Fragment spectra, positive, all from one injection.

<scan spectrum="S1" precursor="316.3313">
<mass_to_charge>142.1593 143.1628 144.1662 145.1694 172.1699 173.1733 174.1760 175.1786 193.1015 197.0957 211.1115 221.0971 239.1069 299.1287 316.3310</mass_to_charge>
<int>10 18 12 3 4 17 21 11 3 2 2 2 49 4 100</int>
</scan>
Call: By mass alone: 172.1699 C10H22NO+, 142.1593 C9H20N+. No formula scored well. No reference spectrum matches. RT 9.1 min.

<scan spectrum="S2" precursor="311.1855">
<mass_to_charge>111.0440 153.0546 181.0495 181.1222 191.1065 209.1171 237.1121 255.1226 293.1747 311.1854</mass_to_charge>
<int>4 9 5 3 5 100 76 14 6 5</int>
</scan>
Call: Ion formula probably C17H27O5+. RT 9.1 min.
Peak formulas, by exact mass: m/z 153.0546 C8H9O3+; m/z 181.0495 C9H9O4+; m/z 191.1065 C12H15O2+; m/z 209.1171 C12H17O3+; m/z 237.1121 C13H17O4+ (loss of C4H10O); m/z 255.1226 C13H19O5+ (loss of C4H8); m/z 293.1747 C17H25O4+ (loss of H2O); m/z 311.1854 C17H27O5+ precursor

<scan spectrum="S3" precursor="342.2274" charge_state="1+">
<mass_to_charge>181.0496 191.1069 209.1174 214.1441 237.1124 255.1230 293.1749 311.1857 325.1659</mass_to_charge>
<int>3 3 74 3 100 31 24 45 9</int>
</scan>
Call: C18H32NO5+; most likely C18H28O5 as [M+NH4]+. No structure assigned. RT 9.2 min.
Peak formulas, by exact mass: m/z 209.1174 C12H17O3+; m/z 255.1230 C13H19O5+ (loss of C5H13N); m/z 293.1749 C17H25O4+ (loss of CH7NO); m/z 311.1857 C17H27O5+ (loss of CH5N)

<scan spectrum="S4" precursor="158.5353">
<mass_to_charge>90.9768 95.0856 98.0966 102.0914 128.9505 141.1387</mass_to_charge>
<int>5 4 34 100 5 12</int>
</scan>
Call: No formula scored well. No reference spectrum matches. RT 9.1 min.

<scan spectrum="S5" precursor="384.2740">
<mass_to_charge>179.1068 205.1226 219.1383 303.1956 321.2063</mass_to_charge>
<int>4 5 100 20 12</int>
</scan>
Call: C21H38NO5+; most likely C21H34O5 as [M+NH4]+. No structure assigned. Some main peaks are unassigned, so the spectrum may be mixed. RT 9.1 min.

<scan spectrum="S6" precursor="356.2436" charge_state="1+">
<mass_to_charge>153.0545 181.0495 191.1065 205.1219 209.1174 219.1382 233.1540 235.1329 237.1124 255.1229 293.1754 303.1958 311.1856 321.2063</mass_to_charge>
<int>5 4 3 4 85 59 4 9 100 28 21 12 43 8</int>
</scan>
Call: C19H34NO5+; most likely C19H30O5 as [M+NH4]+. No structure assigned. RT 9.1 min.
Peak formulas, by exact mass: m/z 153.0545 C8H9O3+; m/z 209.1174 C12H17O3+; m/z 255.1229 C13H19O5+; m/z 293.1754 C17H25O4+ (loss of C2H9NO); m/z 303.1958 C19H27O3+ (loss of 2 H2O + NH3); m/z 311.1856 C17H27O5+ (loss of C2H7N); m/z 321.2063 C19H29O4+ (loss of H2O + NH3)

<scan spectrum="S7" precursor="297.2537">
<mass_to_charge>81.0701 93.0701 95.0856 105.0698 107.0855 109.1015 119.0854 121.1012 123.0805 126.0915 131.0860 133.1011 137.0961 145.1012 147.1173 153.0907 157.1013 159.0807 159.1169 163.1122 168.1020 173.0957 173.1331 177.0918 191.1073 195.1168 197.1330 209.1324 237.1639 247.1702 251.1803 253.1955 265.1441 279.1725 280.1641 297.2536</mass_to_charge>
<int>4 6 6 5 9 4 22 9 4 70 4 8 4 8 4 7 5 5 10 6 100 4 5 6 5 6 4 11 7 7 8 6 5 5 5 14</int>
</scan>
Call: C17H33N2O2+; most likely C17H32N2O2 as [M+H]+. No structure assigned. RT 9.0 min.
Peak formulas, by exact mass: m/z 81.0701 C6H9+; m/z 93.0701 C7H9+; m/z 95.0856 C7H11+; m/z 105.0698 C8H9+; m/z 107.0855 C8H11+; m/z 119.0854 C9H11+; m/z 121.1012 C9H13+; m/z 126.0915 C7H12NO+; m/z 133.1011 C10H13+; m/z 137.0961 C9H13O+; m/z 145.1012 C11H13+; m/z 147.1173 C11H15+; m/z 153.0907 C9H13O2+; m/z 157.1013 C12H13+; m/z 159.0807 C11H11O+; m/z 159.1169 C12H15+; m/z 163.1122 C11H15O+; m/z 168.1020 C9H14NO2+; m/z 297.2536 C17H33N2O2+ precursor

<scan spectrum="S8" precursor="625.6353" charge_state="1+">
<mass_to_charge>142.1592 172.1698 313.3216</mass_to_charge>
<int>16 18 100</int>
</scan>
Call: Ion formula probably C38H81N4O2+. RT 9.1 min.
Peak formulas, by exact mass: m/z 142.1592 C9H20N+; m/z 172.1698 C10H22NO+; m/z 313.3216 C19H41N2O+

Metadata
Source given for the study: Ocean Environmental Samples
MS platform: Q Exactive
Run details: method: Q Exactive LC-MS
Project: 220420 PlumesBlooms EnvMetabOrbi
